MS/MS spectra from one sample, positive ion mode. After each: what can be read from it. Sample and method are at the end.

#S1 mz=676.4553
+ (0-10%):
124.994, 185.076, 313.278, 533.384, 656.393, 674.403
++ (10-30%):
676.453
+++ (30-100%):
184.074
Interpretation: Likely formula C35H66NO9P ([M+H]+, ion C35H67NO9P+). Likely class: Glycerophospholipids. Estimated probability 0.81. Retention time: 590 s.

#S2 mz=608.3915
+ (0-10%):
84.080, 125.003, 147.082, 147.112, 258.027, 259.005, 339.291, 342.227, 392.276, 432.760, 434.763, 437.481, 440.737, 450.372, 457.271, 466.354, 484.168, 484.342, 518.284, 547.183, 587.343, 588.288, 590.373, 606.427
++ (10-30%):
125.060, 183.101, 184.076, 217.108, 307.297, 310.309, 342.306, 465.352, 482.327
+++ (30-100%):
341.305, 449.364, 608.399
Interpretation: A weak lead: PE 25:1;O, C30H58NO9P, [M+H]+. A better scan would help confirm this. Estimated probability 0.69. Retention time: 590 s.
Peak assignments: 484.342 C23H51NO7P+; 450.372 C24H53NO4P+; 449.364 C28H49O4+; 342.227 C18H32NO5+; 341.305 C21H41O3+; 339.291 C21H39O3+; 310.309 C20H40NO+; 307.297 C21H39O+; 217.108 C10H17O5+; 184.076 C12H10NO+; 183.101 C10H15O3+; 125.060 C7H9O2+; 84.080 C5H10N+

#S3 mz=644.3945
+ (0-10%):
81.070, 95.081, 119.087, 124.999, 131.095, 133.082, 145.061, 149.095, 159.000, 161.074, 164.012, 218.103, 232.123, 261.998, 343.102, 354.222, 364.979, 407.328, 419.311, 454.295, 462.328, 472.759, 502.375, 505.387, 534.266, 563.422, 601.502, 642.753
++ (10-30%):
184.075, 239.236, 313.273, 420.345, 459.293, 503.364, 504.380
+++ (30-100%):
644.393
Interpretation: Ion formula probably C33H59NO9P+. A better scan would help confirm this. Estimated probability 0.74. Retention time: 590 s.
Peak assignments: 644.393 C33H59NO9P+ (precursor); 505.387 C31H53O5+; 504.380 C27H55NO5P+; 503.364 C31H52O3P+; 454.295 C21H45NO7P+; 420.345 C26H46NO3+; 407.328 C22H48O4P+; 354.222 C26H28N+; 313.273 C19H37O3+; 239.236 C16H31O+; 218.103 C9H16NO5+; 184.075 C12H10NO+; 149.095 C10H13O+; 124.999 C2H6O4P+; 81.070 C6H9+

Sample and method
Organism: Mus musculus
Mass spectrometer: maXis
Study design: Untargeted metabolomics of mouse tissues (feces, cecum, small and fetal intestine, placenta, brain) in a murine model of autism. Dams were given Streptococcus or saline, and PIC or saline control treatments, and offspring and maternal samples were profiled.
Study: CalTech murine model autism study
